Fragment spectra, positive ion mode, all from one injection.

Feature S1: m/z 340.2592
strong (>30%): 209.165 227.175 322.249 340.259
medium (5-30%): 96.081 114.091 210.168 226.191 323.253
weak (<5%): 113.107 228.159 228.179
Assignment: [M+H]+ of C18H33N3O3, probably O=C1CCCCCNC(=O)CCCCCNC(=O)CCCCCN1. (p = 0.75). Elutes at 301 s.
Chance of each structure for C18H33N3O3 [M+H]+: O=C1CCCCCNC(=O)CCCCCNC(=O)CCCCCN1: 75%; other: 25%

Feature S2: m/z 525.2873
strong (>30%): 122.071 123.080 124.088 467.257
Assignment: Composition C22H46NaO12+; not identified further. Another ion of the same compound would help confirm this. Elutes at 361 s.

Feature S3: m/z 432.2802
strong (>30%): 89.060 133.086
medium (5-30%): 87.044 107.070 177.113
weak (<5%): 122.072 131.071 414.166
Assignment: Fragment formulas: 177.113 C8H17O4+, 133.086 C6H13O3+, 107.070 C4H11O3+, 89.060 C4H9O2+, 87.044 C4H7O2+. [M+NH4]+ of C18H38O10, probably Nonaethylene glycol, OCCOCCOCCOCCOCCOCCOCCOCCOCCO. (p = 0.86). Elutes at 287 s.
Chance of each structure for C18H38O10 [M+NH4]+: Nonaethylene glycol, OCCOCCOCCOCCOCCOCCOCCOCCOCCO: 86%; other: 14%

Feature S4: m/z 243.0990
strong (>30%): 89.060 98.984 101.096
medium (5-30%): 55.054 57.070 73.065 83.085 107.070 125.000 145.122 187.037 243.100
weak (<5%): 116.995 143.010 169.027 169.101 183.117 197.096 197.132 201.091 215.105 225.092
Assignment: [M+H]+ of C8H19O6P; best candidate, uncertain: 2-(2-butoxyethoxy)ethyl dihydrogen phosphate, CCCCOCCOCCOP(=O)(O)O. (p = 0.68). Elutes at 339 s.
Chance of each structure for C8H19O6P [M+H]+: 2-(2-butoxyethoxy)ethyl dihydrogen phosphate, CCCCOCCOCCOP(=O)(O)O: 68%; other: 32%

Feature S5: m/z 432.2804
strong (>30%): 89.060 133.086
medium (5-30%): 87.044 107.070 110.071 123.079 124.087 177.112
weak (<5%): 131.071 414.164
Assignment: Fragments: 133.086 C6H13O3+, 107.070 C4H11O3+, 89.060 C4H9O2+, 87.044 C4H7O2+. [M+NH4]+ of C18H38O10, probably Nonaethylene glycol, OCCOCCOCCOCCOCCOCCOCCOCCOCCO. (p = 0.84). Elutes at 249 s.
Chance of each structure for C18H38O10 [M+NH4]+: Nonaethylene glycol, OCCOCCOCCOCCOCCOCCOCCOCCOCCO: 84%; other: 16%

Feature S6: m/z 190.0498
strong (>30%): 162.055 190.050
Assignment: Ion C10H8NO3+, likely [M+H]+ of C10H7NO3; structure open. This scan alone may not settle the call. (p = 0.87). Elutes at 241 s.
Chance of each structure for C10H7NO3 [M+H]+: Kynurenic acid, O=C(O)c1cc(=O)c2ccccc2[nH]1: 32%; 8-hydroxy-2-quinolinecarboxylic acid, O=C(O)c1ccc2cccc(O)c2n1: 3%; other: 65%

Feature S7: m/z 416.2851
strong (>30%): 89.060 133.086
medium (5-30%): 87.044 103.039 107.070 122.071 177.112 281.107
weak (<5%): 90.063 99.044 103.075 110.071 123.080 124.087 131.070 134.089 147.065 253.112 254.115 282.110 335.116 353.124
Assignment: Ion C18H42NO9+, likely [M+NH4]+ of C18H38O9; structure open. (p = 0.93). Elutes at 295 s.
Chance of each structure for C18H38O9 [M+NH4]+: 3,6,9,12,15,18,21,24-octaoxahexacosan-1-ol, CCOCCOCCOCCOCCOCCOCCOCCOCCO: 22%; OCCOCCOCCOCCCCOCCOCCOCCOCCO: 11%; other: 67%

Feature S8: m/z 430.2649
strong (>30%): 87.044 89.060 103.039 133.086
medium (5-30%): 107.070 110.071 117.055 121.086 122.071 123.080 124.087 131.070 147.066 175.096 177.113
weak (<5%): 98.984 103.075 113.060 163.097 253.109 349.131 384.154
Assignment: [M+NH4]+ of C18H36O10; best candidate, uncertain: CCOC(=O)COCCOCCOCCOCCOCCOCCOCCO. Likely class: Carboxylic acids and derivatives. (p = 0.69). Elutes at 318 s.
Chance of each structure for C18H36O10 [M+NH4]+: CCOC(=O)COCCOCCOCCOCCOCCOCCOCCO: 69%; COC(=O)CCOCCOCCOCCOCCOCCOCCOCCO: 5%; other: 26%

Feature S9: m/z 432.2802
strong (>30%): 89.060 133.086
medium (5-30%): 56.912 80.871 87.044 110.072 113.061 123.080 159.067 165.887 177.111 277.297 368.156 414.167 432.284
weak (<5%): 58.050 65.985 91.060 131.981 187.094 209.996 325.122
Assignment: [M+NH4]+ of C18H38O10, probably Nonaethylene glycol, OCCOCCOCCOCCOCCOCCOCCOCCOCCO. Likely class: Organooxygen compounds. (p = 0.82). Elutes at 329 s.
Chance of each structure for C18H38O10 [M+NH4]+: Nonaethylene glycol, OCCOCCOCCOCCOCCOCCOCCOCCOCCO: 82%; other: 18%

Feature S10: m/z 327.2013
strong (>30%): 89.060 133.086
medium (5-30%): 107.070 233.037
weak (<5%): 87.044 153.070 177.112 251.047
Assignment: Assigned ions: 177.112 C8H17O4+, 133.086 C6H13O3+, 107.070 C4H11O3+, 89.060 C4H9O2+. [M+H]+ of C14H30O8; best candidate, uncertain: heptaethylene glycol, OCCOCCOCCOCCOCCOCCOCCO. Likely class: Organooxygen compounds. (p = 0.57). Elutes at 268 s.
Chance of each structure for C14H30O8 [M+H]+: heptaethylene glycol, OCCOCCOCCOCCOCCOCCOCCO: 57%; other: 43%

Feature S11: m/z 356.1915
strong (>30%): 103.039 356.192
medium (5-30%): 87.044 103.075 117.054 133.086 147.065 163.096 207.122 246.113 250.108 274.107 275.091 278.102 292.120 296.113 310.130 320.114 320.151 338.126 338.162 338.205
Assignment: Ion C14H30NO9+, likely [M+NH4]+ of C14H26O9; structure open. (p = 0.75). Elutes at 244 s.

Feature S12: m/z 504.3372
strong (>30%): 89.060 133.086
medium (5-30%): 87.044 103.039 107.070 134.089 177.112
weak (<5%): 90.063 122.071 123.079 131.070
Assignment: Main product ions: 133.086 C6H13O3+, 103.039 C4H7O3+, 89.060 C4H9O2+, 87.044 C4H7O2+. Ion C22H50NO11+, likely [M+NH4]+ of C22H46O11; structure open. Likely class: Organooxygen compounds. (p = 0.86). Elutes at 362 s.
Chance of each structure for C22H46O11 [M+NH4]+: CCOCCOCCOCCOCCOCCOCCOCCOCCOCCOCCO: 10%; OCCOCCOCCOCCOCCCCOCCOCCOCCOCCOCCO: 7%; other: 83%

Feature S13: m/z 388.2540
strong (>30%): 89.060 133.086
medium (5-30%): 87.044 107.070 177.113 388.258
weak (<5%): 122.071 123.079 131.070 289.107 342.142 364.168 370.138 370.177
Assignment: [M+NH4]+ of C16H34O9, probably Octaethylene glycol, OCCOCCOCCOCCOCCOCCOCCOCCO. (p = 0.89). Elutes at 236 s.
Chance of each structure for C16H34O9 [M+NH4]+: Octaethylene glycol, OCCOCCOCCOCCOCCOCCOCCOCCO: 89%; other: 11%

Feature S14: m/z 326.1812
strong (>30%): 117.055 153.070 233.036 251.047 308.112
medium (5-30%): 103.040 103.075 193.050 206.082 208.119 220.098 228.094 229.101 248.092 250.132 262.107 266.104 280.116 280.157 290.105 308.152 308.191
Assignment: Fragments with one fitting formula: 117.055 C5H9O3+, 103.075 C5H11O2+. Elutes at 278 s.

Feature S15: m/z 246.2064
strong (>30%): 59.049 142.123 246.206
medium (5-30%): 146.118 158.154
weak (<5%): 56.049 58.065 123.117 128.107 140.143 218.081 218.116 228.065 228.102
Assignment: Fragment formulas: 158.154 C9H20NO+, 146.118 C7H16NO2+, 142.123 C8H16NO+, 59.049 C3H7O+. [M+H]+ of C13H27NO3; best candidate, uncertain: CC(C)(O)CON1C(C)(C)CC(O)CC1(C)C. (p = 0.50). Elutes at 284 s.
Chance of each structure for C13H27NO3 [M+H]+: CC(C)(O)CON1C(C)(C)CC(O)CC1(C)C: 50%; other: 50%

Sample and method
Source given for the study: environmental samples
Instrument: Q Exactive
Preparation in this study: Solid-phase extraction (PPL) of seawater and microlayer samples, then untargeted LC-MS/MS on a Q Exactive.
Sample metadata: material: total organic matter; setting: seaspray mesocosm; extract: solid-phase extraction (PPL)
Dataset: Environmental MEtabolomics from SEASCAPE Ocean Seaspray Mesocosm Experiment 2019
